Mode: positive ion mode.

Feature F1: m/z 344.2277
peak 87.0447 3
peak 89.0603 100 = C4H9O2+
peak 131.0704 2
peak 133.0860 75 = C6H13O3+
peak 177.1121 15 = C8H17O4+
peak 239.1490 3
peak 245.1165 2
peak 263.0927 2
peak 263.1288 3
peak 273.1131 2
peak 281.1021 3
peak 283.1750 4
peak 291.0872 2
peak 291.1223 4
peak 309.0970 5
peak 309.1326 6
peak 312.2626 2
peak 312.2942 2
peak 327.1085 4
peak 327.1441 3
peak 327.2011 49 = C14H31O8+ (loss of NH3)
peak 344.2233 4
Result: Likely heptaethylene glycol, OCCOCCOCCOCCOCCOCCOCCO or a close isomer (C14H30O8, [M+NH4]+). Confidence 0.90. It comes off at 265 s.
Structure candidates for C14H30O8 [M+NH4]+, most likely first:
  heptaethylene glycol, OCCOCCOCCOCCOCCOCCOCCO 15%
  something else 85%

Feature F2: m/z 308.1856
peak 81.0705 1 = C6H9+
peak 84.0815 2 = C5H10N+
peak 93.0705 1 = C7H9+
peak 95.0862 1 = C7H11+
peak 105.0704 2 = C8H9+
peak 107.0862 2 = C8H11+
peak 119.0860 1 = C9H11+
peak 145.1015 1 = C11H13+
peak 164.1433 2 = C11H18N+
peak 240.1958 2
peak 248.1301 1 = C14H18NO3+ (loss of C3H8O)
peak 248.1652 1 = C15H22NO2+ (loss of C2H4O2)
peak 262.1447 1 = C15H20NO3+ (loss of C2H6O)
peak 264.2311 1
peak 274.1074 1
peak 276.1649 2
peak 290.1053 3
peak 290.1423 4
peak 290.1768 3 = C17H24NO3+ (loss of H2O)
peak 290.2118 2
peak 291.1316 4
peak 308.1854 100 = C17H26NO4+ precursor
Result: The ion is C17H26NO4+. Confidence 0.96. It comes off at 57 s.

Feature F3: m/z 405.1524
peak 95.0498 6 = C6H7O+
peak 95.0861 5 = C7H11+
peak 107.0860 5 = C8H11+
peak 109.0651 6 = C7H9O+
peak 123.0809 5 = C8H11O+
peak 145.1010 5 = C11H13+
peak 157.1016 5 = C12H13+
peak 159.0807 5 = C11H11O+
peak 161.0967 5 = C11H13O+
peak 173.0963 5 = C12H13O+
peak 174.1279 6
peak 281.1540 5
peak 341.1414 5
peak 343.1536 6 = C18H24NaO5+ (loss of CH2O3)
peak 364.1426 5
peak 369.1339 5
peak 369.1710 5
peak 373.1218 10
peak 373.1700 8
peak 387.1405 14
peak 387.1813 10
peak 405.1538 100 = C19H26NaO8+ precursor
Result: Best ion formula, uncertain: C19H26NaO8+. Confidence 0.89. It comes off at 61 s.

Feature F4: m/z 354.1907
peak 88.0400 22 = C3H6NO2+
peak 95.0862 31 = C7H11+
peak 123.0814 10 = C8H11O+
peak 155.1073 12 = C9H15O2+
peak 175.1123 11 = C12H15O+
peak 217.1232 11 = C14H17O2+
peak 255.1388 10 = C17H19O2+ (loss of CH9NO4)
peak 273.1134 16 = C16H17O4+ (loss of C2H11NO2)
peak 273.1495 24 = C17H21O3+ (loss of CH7NO3)
peak 291.1234 19 = C16H19O5+ (loss of C2H9NO)
peak 291.1592 20 = C17H23O4+ (loss of CH5NO2)
peak 301.1087 11
peak 301.1443 27 = C18H21O4+ (loss of 2 H2O + NH3)
peak 301.1812 11
peak 308.1852 74
peak 310.2386 15
peak 319.1182 28
peak 319.1549 64 = C18H23O5+ (loss of H2O + NH3)
peak 336.1470 10
peak 337.1282 31
peak 337.1660 64 = C18H25O6+ (loss of NH3)
peak 354.1920 100 = C18H28NO6+ precursor
Result: C18H28NO6+; most likely C18H27NO6 as [M+H]+. No structure assigned. Class: Carboxylic acids and derivatives. Confidence 0.88. It comes off at 404 s.

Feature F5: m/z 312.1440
peak 95.0861 10 = C7H11+
peak 133.1014 10 = C10H13+
peak 161.0963 14 = C11H13O+
peak 175.1122 9 = C12H15O+
peak 177.0917 9 = C11H13O2+
peak 180.0884 13
peak 193.1220 10 = C12H17O2+
peak 203.1064 12 = C13H15O2+
peak 231.1027 11 = C14H15O3+ (loss of CH7NO3)
peak 231.1378 14
peak 248.1278 13
peak 249.1489 13
peak 259.1331 18
peak 263.1283 8
peak 266.1389 40 = C14H20NO4+ (loss of CH2O2)
peak 277.1084 22 = C15H17O5+ (loss of H2O + NH3)
peak 277.1441 38
peak 294.0981 13
peak 294.1357 21 = C15H20NO5+ (loss of H2O)
peak 295.1212 33
peak 295.1547 38
peak 312.1450 100 = C15H22NO6+ precursor
Result: C15H22NO6+; most likely C15H21NO6 as [M+H]+. No structure assigned. Confidence 0.75. It comes off at 67 s.
Structure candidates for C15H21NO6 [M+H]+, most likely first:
  Domoic acid, CC(=CC=CC(C)C(=O)O)C1CNC(C(=O)O)C1CC(=O)O 13%
  something else 87%

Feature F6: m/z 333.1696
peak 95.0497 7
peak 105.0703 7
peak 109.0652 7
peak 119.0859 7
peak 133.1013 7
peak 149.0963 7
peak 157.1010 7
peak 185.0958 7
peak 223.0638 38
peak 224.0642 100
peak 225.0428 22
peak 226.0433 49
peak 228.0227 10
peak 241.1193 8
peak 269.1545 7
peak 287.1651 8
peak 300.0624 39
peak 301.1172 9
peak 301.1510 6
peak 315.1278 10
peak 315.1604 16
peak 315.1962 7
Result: Best ion formula, uncertain: C19H25O5+. Some main peaks are unassigned, so the spectrum may be mixed. It comes off at 66 s.

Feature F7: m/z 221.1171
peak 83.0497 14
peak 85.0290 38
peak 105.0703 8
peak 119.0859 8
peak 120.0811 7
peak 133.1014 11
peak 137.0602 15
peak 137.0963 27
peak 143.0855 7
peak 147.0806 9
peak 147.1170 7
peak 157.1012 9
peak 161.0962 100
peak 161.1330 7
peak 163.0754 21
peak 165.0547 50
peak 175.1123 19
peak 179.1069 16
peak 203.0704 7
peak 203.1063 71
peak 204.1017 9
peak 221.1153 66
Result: Mass differences fit H2O to 203.1063, CH2O2 to 175.1123, C4H8 to 165.0547, C2H4O2 to 161.0962. Low-mass fragments fit 161.1330 C12H17+, 157.1012 C12H13+, 147.1170 C11H15+, 143.0855 C11H11+, 137.0963 C9H13O+, 133.1014 C10H13+, 119.0859 C9H11+, 105.0703 C8H9+, 85.0290 C4H5O2+, 83.0497 C5H7O+. No confident formula. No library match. It comes off at 405 s.

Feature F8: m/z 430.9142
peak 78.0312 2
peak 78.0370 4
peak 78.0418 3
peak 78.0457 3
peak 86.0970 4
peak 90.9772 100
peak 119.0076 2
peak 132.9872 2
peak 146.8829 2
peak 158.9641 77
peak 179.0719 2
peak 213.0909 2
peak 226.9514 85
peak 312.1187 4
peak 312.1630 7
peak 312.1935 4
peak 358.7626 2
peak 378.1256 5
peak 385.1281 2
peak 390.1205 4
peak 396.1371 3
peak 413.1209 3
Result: Probably not a sample metabolite as such: salt cluster ion, C6H6O12Na7+. Confidence 0.84. It comes off at 56 s.

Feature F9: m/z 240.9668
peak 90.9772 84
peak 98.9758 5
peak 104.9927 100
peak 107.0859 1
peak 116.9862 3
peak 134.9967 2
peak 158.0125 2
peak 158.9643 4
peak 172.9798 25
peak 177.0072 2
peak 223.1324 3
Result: Probably not a sample metabolite as such: salt cluster ion, C4H5O6Na4+. Confidence 0.97. It comes off at 54 s.

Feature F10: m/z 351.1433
peak 95.0861 16 = C7H11+
peak 97.0653 15 = C6H9O+
peak 107.0859 15 = C8H11+
peak 109.0650 15 = C7H9O+
peak 145.1008 16 = C11H13+
peak 155.1066 25 = C9H15O2+
peak 159.1170 15 = C12H15+
peak 171.1168 17 = C13H15+
peak 175.1120 15 = C12H15O+
peak 245.1157 15
peak 259.1335 18 = C16H19O3+ (loss of C2H4O4)
peak 287.1299 18 = C17H19O4+ (loss of CH2O2 + H2O)
peak 287.1647 17
peak 305.1401 16 = C17H21O5+ (loss of CH2O2)
peak 315.1242 17 = C18H19O5+ (loss of 2 H2O)
peak 315.1593 20
peak 319.1214 19
peak 319.1552 18
peak 333.1367 32
peak 333.1714 24
peak 334.1710 22
peak 351.1451 100 = C18H23O7+ precursor
Result: Best ion formula, uncertain: C18H23O7+. Confidence 0.53. It comes off at 63 s.

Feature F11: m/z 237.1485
peak 107.0860 17 = C8H11+
peak 109.0651 12 = C7H9O+
peak 121.0651 13 = C8H9O+
peak 121.1014 13 = C9H13+
peak 131.0857 16 = C10H11+
peak 133.1013 13 = C10H13+
peak 135.0806 19 = C9H11O+
peak 145.1014 16 = C11H13+ (loss of C3H8O3)
peak 149.0963 18 = C10H13O+ (loss of C4H8O2)
peak 159.0806 12 = C11H11O+ (loss of C3H10O2)
peak 159.1170 33 = C12H15+ (loss of C2H6O3)
peak 163.0752 19 = C10H11O2+ (loss of C4H10O)
peak 163.1116 14 = C11H15O+ (loss of C3H6O2)
peak 177.0904 25
peak 177.1270 22 = C12H17O+ (loss of C2H4O2)
peak 181.0857 16 = C10H13O3+ (loss of C4H8)
peak 191.1055 18
peak 191.1429 13 = C13H19O+ (loss of CH2O2)
peak 219.1016 14
peak 219.1361 30
peak 223.0638 18
peak 237.1495 100 = C14H21O3+ precursor
Result: C14H21O3+; most likely C14H20O3 as [M+H]+. No structure assigned. Confidence 0.87. It comes off at 65 s.

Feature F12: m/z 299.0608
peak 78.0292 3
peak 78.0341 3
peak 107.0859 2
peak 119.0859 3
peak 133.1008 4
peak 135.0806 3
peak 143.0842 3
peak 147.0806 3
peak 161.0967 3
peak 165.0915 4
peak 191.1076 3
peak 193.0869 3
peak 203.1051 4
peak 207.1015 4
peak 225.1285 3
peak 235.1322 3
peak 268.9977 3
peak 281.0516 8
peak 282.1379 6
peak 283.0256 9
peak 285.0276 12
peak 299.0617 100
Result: Mass differences fit H2O to 281.0516. Low-mass fragments fit 119.0859 C9H11+, 107.0859 C8H11+, 78.0341 C5H4N+. No confident formula. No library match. It comes off at 33 s.

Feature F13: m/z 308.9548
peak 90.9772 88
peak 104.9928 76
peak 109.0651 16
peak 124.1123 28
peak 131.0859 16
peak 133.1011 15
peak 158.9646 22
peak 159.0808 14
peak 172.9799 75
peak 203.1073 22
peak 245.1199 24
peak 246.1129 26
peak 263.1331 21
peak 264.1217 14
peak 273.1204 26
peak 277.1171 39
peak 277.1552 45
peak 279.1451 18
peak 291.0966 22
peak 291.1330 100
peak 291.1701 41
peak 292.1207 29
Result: Reads as inorganic or metal-containing ion. A better scan would help confirm this. Confidence 0.78. It comes off at 56 s.

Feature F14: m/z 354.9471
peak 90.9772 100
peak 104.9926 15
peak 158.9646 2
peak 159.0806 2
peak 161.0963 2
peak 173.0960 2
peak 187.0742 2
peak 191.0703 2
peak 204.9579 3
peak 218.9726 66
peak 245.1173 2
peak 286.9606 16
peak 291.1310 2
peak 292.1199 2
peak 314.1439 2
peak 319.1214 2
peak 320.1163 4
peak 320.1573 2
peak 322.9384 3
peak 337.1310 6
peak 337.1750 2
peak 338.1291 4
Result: Reads as inorganic or metal-containing ion. Confidence 0.80. It comes off at 55 s.

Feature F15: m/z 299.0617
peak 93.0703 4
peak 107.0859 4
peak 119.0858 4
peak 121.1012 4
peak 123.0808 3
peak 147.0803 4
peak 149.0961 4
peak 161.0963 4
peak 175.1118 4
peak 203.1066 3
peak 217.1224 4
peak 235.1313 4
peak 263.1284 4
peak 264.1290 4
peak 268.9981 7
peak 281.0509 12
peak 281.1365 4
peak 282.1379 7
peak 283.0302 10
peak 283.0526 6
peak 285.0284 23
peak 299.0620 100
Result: Mass differences fit H2O to 281.0509. Low-mass fragments fit 93.0703 C7H9+. No confident formula. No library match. It comes off at 63 s.

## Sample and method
Source given for the study: environmental samples
Instrument: Q Exactive
Preparation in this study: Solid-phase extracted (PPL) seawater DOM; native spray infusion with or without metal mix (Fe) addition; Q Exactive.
Sample: material: surface seawater DOM (PPL extract); setting: California Current Ecosystem surface seawater; treatment: no metal added; method: native electrospray, Q Exactive
Study: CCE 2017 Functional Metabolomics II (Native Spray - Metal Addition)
Tags: DOM, Native ESI, Functional Metabolomics
MassIVE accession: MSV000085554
